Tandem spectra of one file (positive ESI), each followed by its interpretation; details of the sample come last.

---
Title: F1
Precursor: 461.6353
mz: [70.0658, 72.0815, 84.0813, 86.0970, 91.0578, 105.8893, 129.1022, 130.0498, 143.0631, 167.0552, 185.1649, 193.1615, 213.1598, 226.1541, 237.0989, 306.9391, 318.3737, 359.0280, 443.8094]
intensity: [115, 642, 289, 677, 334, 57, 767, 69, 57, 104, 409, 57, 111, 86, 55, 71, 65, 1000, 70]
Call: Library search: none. Formula: undetermined. Low-mass fragments fit 130.0498 C5H8NO3+, 129.1022 C6H13N2O+, 86.0970 C5H12N+, 84.0813 C5H10N+, 70.0658 C4H8N+. Observed at 4.1 min.

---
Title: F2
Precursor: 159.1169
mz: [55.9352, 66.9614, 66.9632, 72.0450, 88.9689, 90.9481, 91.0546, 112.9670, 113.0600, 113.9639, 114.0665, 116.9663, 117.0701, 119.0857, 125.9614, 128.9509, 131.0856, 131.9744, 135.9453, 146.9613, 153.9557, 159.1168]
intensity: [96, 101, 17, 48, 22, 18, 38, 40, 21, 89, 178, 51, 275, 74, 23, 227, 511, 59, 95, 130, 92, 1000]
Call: Composition C12H15+; not identified further. Observed at 4.5 min.

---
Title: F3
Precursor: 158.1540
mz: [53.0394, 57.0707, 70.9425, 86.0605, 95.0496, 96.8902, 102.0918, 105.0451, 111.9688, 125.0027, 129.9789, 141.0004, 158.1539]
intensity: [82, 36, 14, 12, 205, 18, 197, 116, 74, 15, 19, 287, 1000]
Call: Likely formula C9H19NO ([M+H]+, ion C9H20NO+). Observed at 4.5 min.

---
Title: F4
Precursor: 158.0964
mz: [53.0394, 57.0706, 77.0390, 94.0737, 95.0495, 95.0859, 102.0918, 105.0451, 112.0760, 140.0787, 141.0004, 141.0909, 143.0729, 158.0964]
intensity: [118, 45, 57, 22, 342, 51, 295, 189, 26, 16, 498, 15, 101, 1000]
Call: Tentative composition C11H12N+. This spectrum alone may not be enough to confirm it. Observed at 4.9 min.

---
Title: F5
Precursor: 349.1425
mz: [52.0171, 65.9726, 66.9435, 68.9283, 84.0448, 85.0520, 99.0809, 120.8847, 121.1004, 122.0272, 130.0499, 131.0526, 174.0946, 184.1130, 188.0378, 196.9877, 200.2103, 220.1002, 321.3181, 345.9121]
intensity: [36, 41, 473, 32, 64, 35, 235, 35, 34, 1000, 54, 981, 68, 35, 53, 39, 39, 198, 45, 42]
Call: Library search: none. Formula: undetermined. Precursor loses C5H7NO3 to 220.1002. Low-mass fragments fit 130.0499 C5H8NO3+, 99.0809 C6H11O+, 84.0448 C4H6NO+. Observed at 4.9 min.

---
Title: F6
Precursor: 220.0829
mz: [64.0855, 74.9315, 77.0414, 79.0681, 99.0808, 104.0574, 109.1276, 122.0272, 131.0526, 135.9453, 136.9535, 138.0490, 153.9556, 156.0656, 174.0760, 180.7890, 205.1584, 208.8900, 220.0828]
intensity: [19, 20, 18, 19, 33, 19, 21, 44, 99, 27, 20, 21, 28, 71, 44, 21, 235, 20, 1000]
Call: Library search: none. Formula: undetermined. Low-mass fragments fit 156.0656 C7H10NO3+, 99.0808 C6H11O+. Observed at 5.0 min.

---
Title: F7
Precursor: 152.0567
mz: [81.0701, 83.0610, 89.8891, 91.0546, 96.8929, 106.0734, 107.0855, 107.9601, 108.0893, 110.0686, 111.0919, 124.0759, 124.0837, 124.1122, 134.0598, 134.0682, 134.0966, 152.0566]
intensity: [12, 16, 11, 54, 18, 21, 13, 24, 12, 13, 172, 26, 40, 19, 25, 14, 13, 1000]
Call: Tentative composition C5H6N5O+. This spectrum alone may not be enough to confirm it. Observed at 5.0 min.

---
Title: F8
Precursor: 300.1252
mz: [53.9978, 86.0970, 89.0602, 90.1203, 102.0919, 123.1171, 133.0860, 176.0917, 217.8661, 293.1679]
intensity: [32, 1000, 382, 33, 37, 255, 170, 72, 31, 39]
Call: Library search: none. Formula: undetermined. Low-mass fragments fit 133.0860 C6H13O3+, 123.1171 C9H15+, 89.0602 C4H9O2+, 86.0970 C5H12N+. Observed at 5.0 min.

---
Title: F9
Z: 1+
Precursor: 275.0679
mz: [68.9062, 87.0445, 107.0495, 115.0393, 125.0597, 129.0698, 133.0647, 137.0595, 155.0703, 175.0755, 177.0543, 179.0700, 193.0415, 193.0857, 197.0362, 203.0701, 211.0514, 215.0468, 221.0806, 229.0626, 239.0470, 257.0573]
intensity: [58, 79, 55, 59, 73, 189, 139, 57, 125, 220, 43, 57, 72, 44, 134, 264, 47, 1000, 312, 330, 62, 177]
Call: Tentative composition C12H16ClO5+. (p = 0.74). Observed at 5.4 min.
Assigned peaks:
  257.0573 C12H14ClO4+ (loss of H2O)
  239.0470 C12H12ClO3+ (loss of 2 H2O)
  229.0626 C11H14ClO3+ (loss of CH2O2)
  221.0806 C12H13O4+ (loss of H3ClO)
  215.0468 C10H12ClO3+ (loss of C2H4O2)
  203.0701 C12H11O3+ (loss of H5ClO2)
  197.0362 C10H10ClO2+ (loss of C2H6O3)
  193.0857 C11H13O3+ (loss of CH3ClO2)
  193.0415 C11H10ClO+ (loss of CH6O4)
  179.0700 C10H11O3+ (loss of C2H5ClO2)
  177.0543 C10H9O3+ (loss of C2H7ClO2)
  175.0755 C11H11O2+ (loss of CH5ClO3)
  155.0703 C8H11O3+ (loss of C4H5ClO2)
  137.0595 C8H9O2+ (loss of C4H7ClO3)
  133.0647 C9H9O+ (loss of C3H7ClO4)
  129.0698 C10H9+ (loss of C2H7ClO5)
  125.0597 C7H9O2+ (loss of C5H7ClO3)
  115.0393 C5H7O3+ (loss of C7H9ClO2)
  107.0495 C7H7O+ (loss of C5H9ClO4)
  87.0445 C4H7O2+ (loss of C8H9ClO3)

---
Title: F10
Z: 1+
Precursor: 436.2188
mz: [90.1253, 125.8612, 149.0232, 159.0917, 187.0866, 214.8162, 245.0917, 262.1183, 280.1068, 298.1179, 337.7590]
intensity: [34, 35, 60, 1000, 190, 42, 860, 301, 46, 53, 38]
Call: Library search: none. Formula: undetermined. Low-mass fragments fit 159.0917 C10H11N2+, 149.0232 C8H5O3+. Observed at 5.6 min.

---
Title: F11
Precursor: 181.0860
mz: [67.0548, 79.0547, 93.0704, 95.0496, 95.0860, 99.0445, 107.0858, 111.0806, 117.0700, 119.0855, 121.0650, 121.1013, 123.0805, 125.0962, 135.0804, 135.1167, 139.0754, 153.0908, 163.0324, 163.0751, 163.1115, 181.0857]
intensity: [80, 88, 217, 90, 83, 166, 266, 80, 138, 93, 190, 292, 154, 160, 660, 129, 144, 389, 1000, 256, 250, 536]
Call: Composition C10H13O3+; not identified further. (p = 1.00). Observed at 5.7 min.
Assigned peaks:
  181.0857 C10H13O3+ (precursor)
  163.0751 C10H11O2+ (loss of H2O)
  153.0908 C9H13O2+ (loss of CO)
  139.0754 C8H11O2+ (loss of C2H2O)
  135.0804 C9H11O+ (loss of CH2O2)
  125.0962 C8H13O+ (loss of C2O2)
  123.0805 C8H11O+ (loss of C2H2O2)
  121.0650 C8H9O+ (loss of C2H4O2)
  119.0855 C9H11+ (loss of CH2O3)
  117.0700 C9H9+ (loss of CH2O2 + H2O)
  111.0806 C7H11O+ (loss of C3H2O2)
  107.0858 C8H11+ (loss of C2H2O3)
  99.0445 C5H7O2+ (loss of C5H6O)
  95.0860 C7H11+ (loss of C3H2O3)
  95.0496 C6H7O+ (loss of C4H6O2)
  93.0704 C7H9+ (loss of C3H4O3)
  79.0547 C6H7+ (loss of C4H6O3)
  67.0548 C5H7+ (loss of C5H6O3)

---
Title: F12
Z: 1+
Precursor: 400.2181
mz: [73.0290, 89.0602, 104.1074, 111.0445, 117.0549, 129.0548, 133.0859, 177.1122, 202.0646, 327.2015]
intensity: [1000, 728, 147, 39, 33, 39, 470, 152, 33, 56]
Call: Tentative composition C16H34NO10+. (p = 0.65). Observed at 5.7 min.
Structure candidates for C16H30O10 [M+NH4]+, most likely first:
  O=C(O)CCOCCOCCOCCOCCOCCOCCC(=O)O, p=38%
  O=COCCOCCOCCOCCOCCOCCOCCOC=O (in silico), p=3%
  not listed, p=59%
Assigned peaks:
  327.2015 C14H31O8+ (loss of C2H3NO2)
  177.1122 C8H17O4+
  133.0859 C6H13O3+
  89.0602 C4H9O2+
  73.0290 C3H5O2+

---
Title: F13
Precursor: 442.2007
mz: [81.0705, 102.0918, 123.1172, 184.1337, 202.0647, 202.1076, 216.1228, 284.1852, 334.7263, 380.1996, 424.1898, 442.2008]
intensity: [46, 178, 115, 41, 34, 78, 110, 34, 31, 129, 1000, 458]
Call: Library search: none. Formula candidates: C20H32N3O6S+ 0.22. Low-mass fragments fit 123.1172 C9H15+, 102.0918 C5H12NO+. Observed at 5.7 min.

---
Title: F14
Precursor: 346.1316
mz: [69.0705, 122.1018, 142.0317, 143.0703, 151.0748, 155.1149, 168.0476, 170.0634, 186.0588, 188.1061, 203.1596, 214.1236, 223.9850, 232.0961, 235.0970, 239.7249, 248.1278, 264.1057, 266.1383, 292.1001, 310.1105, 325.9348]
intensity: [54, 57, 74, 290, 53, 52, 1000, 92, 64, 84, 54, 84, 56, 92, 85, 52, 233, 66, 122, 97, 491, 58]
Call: Tentative composition C15H24NO6S+. (p = 0.55). Observed at 6.2 min.
Assigned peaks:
  310.1105 C15H20NO4S+ (loss of 2 H2O)
  292.1001 C15H18NO3S+ (loss of 3 H2O)
  264.1057 C14H18NO2S+ (loss of CH6O4)
  248.1278 C14H18NO3+ (loss of CH6O3S)
  235.0970 C13H15O4+ (loss of C2H9NO2S)
  214.1236 C14H16NO+ (loss of CH8O5S)
  186.0588 C8H12NO2S+ (loss of C7H12O4)
  170.0634 C8H12NOS+ (loss of C7H12O5)
  168.0476 C8H10NOS+ (loss of C7H14O5)
  151.0748 C9H11O2+ (loss of C6H13NO4S)
  143.0703 C7H11O3+
  142.0317 C6H8NOS+
  69.0705 C5H9+

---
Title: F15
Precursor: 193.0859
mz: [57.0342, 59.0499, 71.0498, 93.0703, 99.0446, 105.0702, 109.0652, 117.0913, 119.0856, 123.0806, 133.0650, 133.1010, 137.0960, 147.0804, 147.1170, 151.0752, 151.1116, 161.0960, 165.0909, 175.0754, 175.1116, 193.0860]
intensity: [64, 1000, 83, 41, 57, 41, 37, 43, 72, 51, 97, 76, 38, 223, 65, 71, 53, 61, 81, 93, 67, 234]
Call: Likely formula C11H12O3 ([M+H]+, ion C11H13O3+). (p = 0.82). Observed at 6.2 min.
Assigned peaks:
  193.0860 C11H13O3+ (precursor)
  175.0754 C11H11O2+ (loss of H2O)
  165.0909 C10H13O2+ (loss of CO)
  151.0752 C9H11O2+ (loss of C2H2O)
  147.0804 C10H11O+ (loss of CH2O2)
  133.0650 C9H9O+ (loss of C2H4O2)
  123.0806 C8H11O+ (loss of C3H2O2)
  119.0856 C9H11+ (loss of C2H2O3)
  105.0702 C8H9+ (loss of C3H4O3)
  99.0446 C5H7O2+ (loss of C6H6O)
  93.0703 C7H9+ (loss of C4H4O3)
  71.0498 C4H7O+ (loss of C7H6O2)
  59.0499 C3H7O+ (loss of C8H6O2)
  57.0342 C3H5O+ (loss of C8H8O2)

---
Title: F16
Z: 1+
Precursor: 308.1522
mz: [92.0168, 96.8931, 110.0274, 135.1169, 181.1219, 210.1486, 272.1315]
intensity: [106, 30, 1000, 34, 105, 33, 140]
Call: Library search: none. Formula candidates: C13H26NO5S+ 0.86. The first would be C13H25NO5S as [M+H]+. Under C13H26NO5S+: assigned ions: 272.1315 C13H22NO3S+, 181.1219 C11H17O2+, 110.0274 C2H8NO2S+, 92.0168 C2H6NOS+. Precursor loses 2 H2O to 272.1315. Observed at 6.3 min.

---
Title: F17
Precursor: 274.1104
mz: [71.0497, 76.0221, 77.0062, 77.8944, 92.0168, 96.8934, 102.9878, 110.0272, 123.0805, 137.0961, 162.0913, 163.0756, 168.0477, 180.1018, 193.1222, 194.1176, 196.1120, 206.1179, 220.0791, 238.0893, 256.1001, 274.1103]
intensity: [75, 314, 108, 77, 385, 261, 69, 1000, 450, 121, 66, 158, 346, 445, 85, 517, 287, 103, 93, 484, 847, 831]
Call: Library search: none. Formula candidates: C12H20NO4S+ 0.90. The first would be C12H19NO4S as [M+H]+. Under C12H20NO4S+: assigned ions: 256.1001 C12H18NO3S+, 238.0893 C12H16NO2S+, 220.0791 C12H14NOS+, 206.1179 C12H16NO2+, 194.1176 C11H16NO2+, 193.1222 C12H17O2+, 180.1018 C10H14NO2+, 168.0477 C8H10NOS+, 163.0756 C10H11O2+, 162.0913 C10H12NO+, 137.0961 C9H13O+, 123.0805 C8H11O+, 110.0272 C2H8NO2S+, 92.0168 C2H6NOS+, 77.0062 C2H5OS+, 76.0221 C2H6NS+, 71.0497 C4H7O+. Precursor loses H2O to 256.1001, 2 H2O to 238.0893. Observed at 6.4 min.

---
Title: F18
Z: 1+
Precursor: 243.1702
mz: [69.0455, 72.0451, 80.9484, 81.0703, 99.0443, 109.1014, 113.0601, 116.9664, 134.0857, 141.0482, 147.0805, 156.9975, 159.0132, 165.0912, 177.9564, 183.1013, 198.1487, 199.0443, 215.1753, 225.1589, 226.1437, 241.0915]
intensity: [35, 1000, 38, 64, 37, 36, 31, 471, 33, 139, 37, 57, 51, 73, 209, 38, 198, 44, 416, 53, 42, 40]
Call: Tentative composition C12H23N2O3+. (p = 0.83). Observed at 6.4 min.
Assigned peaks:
  226.1437 C12H20NO3+ (loss of NH3)
  215.1753 C11H23N2O2+ (loss of CO)
  198.1487 C11H20NO2+ (loss of CH3NO)
  165.0912 C10H13O2+ (loss of C2H10N2O)
  81.0703 C6H9+ (loss of C6H14N2O3)
  72.0451 C3H6NO+ (loss of C9H17NO2)

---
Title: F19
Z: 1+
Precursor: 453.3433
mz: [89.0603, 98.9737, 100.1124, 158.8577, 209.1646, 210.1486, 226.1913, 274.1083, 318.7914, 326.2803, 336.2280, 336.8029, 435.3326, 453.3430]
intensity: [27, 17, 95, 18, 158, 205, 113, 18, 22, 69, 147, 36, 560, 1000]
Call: Composition C24H45N4O4+; not identified further. Class: Lactams. (p = 1.00). Observed at 6.5 min.
Assigned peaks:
  453.3430 C24H45N4O4+ (precursor)
  336.2280 C18H30N3O3+ (loss of C6H15NO)
  326.2803 C18H36N3O2+ (loss of C6H9NO2)
  226.1913 C12H24N3O+
  210.1486 C12H20NO2+
  209.1646 C12H21N2O+
  100.1124 C6H14N+

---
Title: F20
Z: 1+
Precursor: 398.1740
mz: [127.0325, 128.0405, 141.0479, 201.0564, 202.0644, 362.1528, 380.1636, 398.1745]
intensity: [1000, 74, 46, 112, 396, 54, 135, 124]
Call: Tentative composition C18H28N3O5S+. (p = 0.74). Observed at 6.5 min.
Assigned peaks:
  398.1745 C18H28N3O5S+ (precursor)
  380.1636 C18H26N3O4S+ (loss of H2O)
  202.0644 C7H12N3O2S+ (loss of C11H16O3)
  201.0564 C7H11N3O2S+•
  141.0479 C6H9N2S+
  127.0325 C5H7N2S+

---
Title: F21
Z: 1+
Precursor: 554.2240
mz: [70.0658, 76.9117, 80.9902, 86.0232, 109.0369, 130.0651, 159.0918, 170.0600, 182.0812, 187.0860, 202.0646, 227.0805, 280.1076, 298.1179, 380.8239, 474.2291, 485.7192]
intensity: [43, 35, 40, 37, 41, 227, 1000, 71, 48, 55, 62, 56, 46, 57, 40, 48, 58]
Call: Likely formula C27H31N5O8 ([M+H]+, ion C27H32N5O8+). Class: Polypeptides. (p = 0.85). Observed at 6.6 min.
Assigned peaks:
  182.0812 C9H12NO3+
  170.0600 C11H8NO+
  159.0918 C10H11N2+
  130.0651 C9H8N+
  70.0658 C4H8N+

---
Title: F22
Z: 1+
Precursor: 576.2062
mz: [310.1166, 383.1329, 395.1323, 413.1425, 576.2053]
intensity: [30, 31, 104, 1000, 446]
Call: Tentative composition C27H31N5NaO8+. This ion alone may not settle the call. Observed at 6.7 min.

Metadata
Study organism: Bathymodiolus antarcticus|1684310
MS platform: Q Exactive
Preparation in this study: Gill filament tissue extracts analysed by UPLC-MS/MS on a Q Exactive.
Sample metadata: material: gill filament
Project: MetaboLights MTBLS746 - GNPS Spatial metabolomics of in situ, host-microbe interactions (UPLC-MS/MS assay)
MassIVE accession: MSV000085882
